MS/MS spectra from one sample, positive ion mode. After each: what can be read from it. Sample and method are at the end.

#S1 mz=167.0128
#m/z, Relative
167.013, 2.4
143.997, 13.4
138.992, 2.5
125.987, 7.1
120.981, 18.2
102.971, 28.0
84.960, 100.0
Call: Likely inorganic or metal-containing ion. Confidence 0.80. Elutes at 9.7 min.

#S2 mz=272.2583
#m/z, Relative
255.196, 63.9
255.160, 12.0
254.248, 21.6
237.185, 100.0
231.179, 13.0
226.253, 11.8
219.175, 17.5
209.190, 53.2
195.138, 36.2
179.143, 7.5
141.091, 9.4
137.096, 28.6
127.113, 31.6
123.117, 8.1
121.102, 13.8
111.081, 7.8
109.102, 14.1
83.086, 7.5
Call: Mass differences fit H2O to 254.248, CH2O2 to 226.253. Fragments: 209.190 C14H25O+, 127.113 C8H15O+. Ion formula C16H34NO2+; adduct and structure open. Elutes at 9.7 min.

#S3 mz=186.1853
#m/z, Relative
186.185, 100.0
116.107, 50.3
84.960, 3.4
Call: C11H24NO+; most likely C11H23NO as [M+H]+. No structure assigned. Confidence 0.90. Elutes at 9.7 min.

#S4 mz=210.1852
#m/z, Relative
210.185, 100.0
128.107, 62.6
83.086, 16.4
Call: Main product ions: 128.107 C7H14NO+, 83.086 C6H11+. C13H24NO+; most likely C13H23NO as [M+H]+. No structure assigned. Confidence 0.86. Elutes at 9.8 min.

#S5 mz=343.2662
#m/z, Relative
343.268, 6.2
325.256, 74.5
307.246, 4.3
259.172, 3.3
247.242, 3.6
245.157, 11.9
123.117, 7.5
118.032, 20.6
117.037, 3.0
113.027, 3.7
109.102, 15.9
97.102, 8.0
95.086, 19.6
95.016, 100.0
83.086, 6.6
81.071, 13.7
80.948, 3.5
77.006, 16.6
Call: Mass differences fit H2O to 325.256. Fragments: 95.086 C7H11+, 95.016 C2H7O2S+. C20H39O2S+; most likely C20H38O2S as [M+H]+. No structure assigned. Confidence 0.75. Elutes at 9.8 min.
Possible structures for C20H38O2S [M+H]+ (probability): CCCCCC=CCC=CCCCCCCCCS(=O)CCO (in silico), p=18%; other, p=82%

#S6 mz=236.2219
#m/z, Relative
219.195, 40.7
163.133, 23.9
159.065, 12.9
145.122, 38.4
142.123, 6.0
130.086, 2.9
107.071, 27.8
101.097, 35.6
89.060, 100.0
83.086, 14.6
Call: Mass differences fit NH3 to 219.195. Fragments: 219.195 C12H27O3+, 107.071 C4H11O3+, 101.097 C6H13O+. [M+NH4]+ of C12H26O3, probably 1-[2-(2-butoxyethoxy)ethoxy]butane, CCCCOCCOCCOCCCC. Class: Organooxygen compounds. Confidence 0.80. Elutes at 9.9 min.
Possible structures for C12H26O3 [M+NH4]+ (probability): 1-[2-(2-butoxyethoxy)ethoxy]butane, CCCCOCCOCCOCCCC, p=80%; other, p=20%

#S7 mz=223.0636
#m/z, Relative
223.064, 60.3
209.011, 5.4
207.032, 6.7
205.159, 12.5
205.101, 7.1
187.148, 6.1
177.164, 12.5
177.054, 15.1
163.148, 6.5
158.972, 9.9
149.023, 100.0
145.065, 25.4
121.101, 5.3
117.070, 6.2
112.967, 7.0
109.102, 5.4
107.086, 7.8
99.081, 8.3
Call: By mass alone: 117.070 C9H9+, 107.086 C8H11+, 99.081 C6H11O+. No formula scored well. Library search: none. Elutes at 9.9 min.

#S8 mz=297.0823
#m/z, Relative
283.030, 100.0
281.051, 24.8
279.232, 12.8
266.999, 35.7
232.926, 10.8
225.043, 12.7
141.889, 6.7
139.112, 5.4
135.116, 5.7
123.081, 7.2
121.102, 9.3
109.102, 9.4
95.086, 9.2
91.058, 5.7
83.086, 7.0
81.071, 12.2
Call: Reads as iron adduct ion (FeC10H25O4S+). Confidence 0.68. Elutes at 9.9 min.

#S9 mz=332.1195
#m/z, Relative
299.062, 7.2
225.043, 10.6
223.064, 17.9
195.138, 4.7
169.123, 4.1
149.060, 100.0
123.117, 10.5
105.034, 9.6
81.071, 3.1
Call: Likely siloxane background ion. Confidence 0.95. Elutes at 9.9 min.

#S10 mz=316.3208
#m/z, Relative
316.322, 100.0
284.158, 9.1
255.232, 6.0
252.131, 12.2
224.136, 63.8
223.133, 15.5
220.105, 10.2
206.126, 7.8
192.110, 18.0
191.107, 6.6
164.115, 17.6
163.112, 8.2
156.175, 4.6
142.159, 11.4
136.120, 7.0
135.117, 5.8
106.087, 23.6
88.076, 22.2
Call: Ion formula C19H42NO2+; adduct and structure open. This scan alone may not settle the call. Elutes at 10.0 min.

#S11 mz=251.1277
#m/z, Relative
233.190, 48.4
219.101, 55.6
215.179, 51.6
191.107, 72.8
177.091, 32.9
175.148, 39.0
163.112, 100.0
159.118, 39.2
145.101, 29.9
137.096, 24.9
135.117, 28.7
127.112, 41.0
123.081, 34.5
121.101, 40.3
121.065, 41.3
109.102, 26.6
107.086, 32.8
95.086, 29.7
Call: Mass differences fit CH4O to 219.101, C2H4O2 to 191.107. Assigned ions: 219.101 C13H15O3+, 191.107 C12H15O2+, 163.112 C11H15O+, 127.112 C8H15O+, 121.101 C9H13+, 121.065 C8H9O+. C14H19O4+; most likely C14H18O4 as [M+H]+. No structure assigned. Confidence 0.85. Elutes at 10.0 min.

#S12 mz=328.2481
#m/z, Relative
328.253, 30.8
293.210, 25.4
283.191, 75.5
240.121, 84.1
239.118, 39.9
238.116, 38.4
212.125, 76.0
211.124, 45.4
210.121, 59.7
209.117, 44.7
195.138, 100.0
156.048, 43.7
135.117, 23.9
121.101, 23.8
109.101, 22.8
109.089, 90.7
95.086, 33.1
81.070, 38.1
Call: Mass differences fit C2H7N to 283.191. Ion formula C18H34NO4+; adduct and structure open. This scan alone may not settle the call. Elutes at 10.1 min.

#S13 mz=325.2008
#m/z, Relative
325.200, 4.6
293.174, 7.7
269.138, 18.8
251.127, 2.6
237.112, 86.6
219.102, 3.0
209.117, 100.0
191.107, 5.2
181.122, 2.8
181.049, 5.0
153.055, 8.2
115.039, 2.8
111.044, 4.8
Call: Mass differences fit C4H8 to 269.138. Fragments: 237.112 C13H17O4+, 209.117 C12H17O3+. C18H29O5+; most likely C18H28O5 as [M+H]+. No structure assigned. Confidence 0.84. Elutes at 10.1 min.

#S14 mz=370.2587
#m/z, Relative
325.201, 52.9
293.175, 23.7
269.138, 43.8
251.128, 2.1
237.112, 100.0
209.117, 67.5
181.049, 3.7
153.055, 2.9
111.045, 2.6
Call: Mass differences fit C2H7N to 325.201. Main product ions: 325.201 C18H29O5+, 209.117 C12H17O3+. Ion formula probably C20H36NO5+. Confidence 0.58. Elutes at 10.1 min.

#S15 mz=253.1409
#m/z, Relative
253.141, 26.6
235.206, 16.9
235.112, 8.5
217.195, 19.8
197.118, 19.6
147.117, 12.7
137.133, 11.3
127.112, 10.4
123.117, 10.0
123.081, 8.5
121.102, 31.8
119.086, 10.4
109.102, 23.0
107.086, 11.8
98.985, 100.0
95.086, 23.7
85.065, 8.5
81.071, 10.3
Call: C12H22NaO4+; most likely C12H22O4 as [M+Na]+. No structure assigned. Another ion of the same compound would help confirm this. Confidence 0.80. Elutes at 10.2 min.

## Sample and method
Source given for the study: environmental samples
Instrument: Q Exactive
Setting: surface seawater, pier
Method: acidic mobile phase
Material: seawater dissolved organic matter
Project: 2D-DOM I
